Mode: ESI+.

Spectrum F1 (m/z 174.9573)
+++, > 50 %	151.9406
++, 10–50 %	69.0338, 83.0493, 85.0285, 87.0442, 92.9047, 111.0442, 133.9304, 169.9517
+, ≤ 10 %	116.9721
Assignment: Unknown. Retention 3.0 min.

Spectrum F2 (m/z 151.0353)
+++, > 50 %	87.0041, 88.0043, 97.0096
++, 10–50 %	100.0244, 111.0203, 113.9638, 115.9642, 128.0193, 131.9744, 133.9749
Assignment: No annotation. Retention 3.0 min.

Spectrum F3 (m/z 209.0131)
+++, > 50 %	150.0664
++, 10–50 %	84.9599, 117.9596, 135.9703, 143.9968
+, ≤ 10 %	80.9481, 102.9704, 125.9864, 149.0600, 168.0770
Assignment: Likely inorganic or metal-containing ion. A better scan would help confirm this. Retention 3.0 min.

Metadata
Mass spectrometer: Q Exactive
Study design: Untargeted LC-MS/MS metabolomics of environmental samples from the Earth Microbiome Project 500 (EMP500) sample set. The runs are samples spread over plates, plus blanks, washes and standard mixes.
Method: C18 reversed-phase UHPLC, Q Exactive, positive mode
Run type: blank
Data set: EMP 500 Metabolomics
